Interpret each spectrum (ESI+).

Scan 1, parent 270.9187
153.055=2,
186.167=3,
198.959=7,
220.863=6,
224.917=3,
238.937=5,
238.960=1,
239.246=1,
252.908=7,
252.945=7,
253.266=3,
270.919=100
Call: Likely inorganic or metal-containing ion. Eluted at 1340 s.

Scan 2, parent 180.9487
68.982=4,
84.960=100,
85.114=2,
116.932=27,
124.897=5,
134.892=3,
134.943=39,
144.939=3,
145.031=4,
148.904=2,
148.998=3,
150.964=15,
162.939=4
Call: Likely inorganic or metal-containing ion. Eluted at 1330 s.

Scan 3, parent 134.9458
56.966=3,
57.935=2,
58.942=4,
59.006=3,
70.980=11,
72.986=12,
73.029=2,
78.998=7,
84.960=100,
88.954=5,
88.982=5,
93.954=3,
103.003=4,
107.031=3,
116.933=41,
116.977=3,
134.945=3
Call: Likely inorganic or metal-containing ion. Eluted at 1326 s.

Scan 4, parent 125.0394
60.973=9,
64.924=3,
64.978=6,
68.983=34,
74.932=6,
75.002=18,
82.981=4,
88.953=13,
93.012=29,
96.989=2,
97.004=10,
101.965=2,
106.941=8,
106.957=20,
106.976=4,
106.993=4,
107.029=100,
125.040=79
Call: Probably not a sample metabolite as such: aluminium adduct ion, AlC2H10O4+. Eluted at 1345 s.

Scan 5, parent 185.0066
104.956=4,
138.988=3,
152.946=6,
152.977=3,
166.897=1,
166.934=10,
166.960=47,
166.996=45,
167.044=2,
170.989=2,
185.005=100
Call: Likely inorganic or metal-containing ion. A better scan would help confirm this. Eluted at 1343 s.

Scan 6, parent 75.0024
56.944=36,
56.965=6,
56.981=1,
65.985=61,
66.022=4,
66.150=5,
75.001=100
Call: Likely inorganic or metal-containing ion. Eluted at 1331 s.

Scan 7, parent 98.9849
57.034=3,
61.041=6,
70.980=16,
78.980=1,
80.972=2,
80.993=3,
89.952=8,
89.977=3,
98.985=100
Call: Likely inorganic or metal-containing ion. Eluted at 1341 s.

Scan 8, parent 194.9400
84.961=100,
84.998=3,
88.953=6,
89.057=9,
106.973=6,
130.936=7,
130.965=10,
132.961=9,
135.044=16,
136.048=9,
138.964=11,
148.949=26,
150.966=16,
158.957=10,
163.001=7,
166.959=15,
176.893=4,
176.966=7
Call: Likely inorganic or metal-containing ion. Eluted at 1339 s.

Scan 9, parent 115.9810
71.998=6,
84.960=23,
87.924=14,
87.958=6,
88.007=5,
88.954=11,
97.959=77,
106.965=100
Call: Likely inorganic or metal-containing ion. Eluted at 1335 s.

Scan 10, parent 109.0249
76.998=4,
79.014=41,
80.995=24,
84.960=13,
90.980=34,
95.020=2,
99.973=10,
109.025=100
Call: Neutral losses: CH2O to 79.014, CH4O to 76.998. No confident formula. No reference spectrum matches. Eluted at 1327 s.

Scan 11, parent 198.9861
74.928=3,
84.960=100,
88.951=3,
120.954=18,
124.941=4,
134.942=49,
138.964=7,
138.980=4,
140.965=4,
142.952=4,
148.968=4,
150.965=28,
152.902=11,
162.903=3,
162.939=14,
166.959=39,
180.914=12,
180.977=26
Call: Likely inorganic or metal-containing ion. Eluted at 1345 s.

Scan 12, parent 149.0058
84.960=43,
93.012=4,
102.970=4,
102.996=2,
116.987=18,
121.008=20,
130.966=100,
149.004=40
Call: Likely inorganic or metal-containing ion. Eluted at 1330 s.

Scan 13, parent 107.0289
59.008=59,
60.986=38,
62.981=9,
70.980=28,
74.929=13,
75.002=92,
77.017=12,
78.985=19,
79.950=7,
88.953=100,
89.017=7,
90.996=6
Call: Neutral losses: CH2O to 77.017, CH4O to 75.002, C2H6O to 60.986. No confident formula. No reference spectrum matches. Eluted at 1334 s.

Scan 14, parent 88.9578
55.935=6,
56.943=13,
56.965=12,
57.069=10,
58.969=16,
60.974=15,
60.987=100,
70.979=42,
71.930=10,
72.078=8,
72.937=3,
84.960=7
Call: Likely inorganic or metal-containing ion. Eluted at 1338 s.

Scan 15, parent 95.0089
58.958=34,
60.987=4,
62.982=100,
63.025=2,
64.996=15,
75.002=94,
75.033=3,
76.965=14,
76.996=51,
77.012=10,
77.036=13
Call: Neutral losses: HF to 75.002, CH4O to 62.982. No confident formula. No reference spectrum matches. Eluted at 1334 s.

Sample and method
Species: Mus musculus
Mass spectrometer: 6545 Q-TOF LC/MS
This injection: latitude and longitude as deposited: 40.00 N, 83.02 W; treatment: IL-4 engineered extracellular vesicles; health: ARDS (acute respiratory distress syndrome); extract: chloroform-methanol-water (1:3:1); material: bronchoalveolar lavage fluid
Dataset: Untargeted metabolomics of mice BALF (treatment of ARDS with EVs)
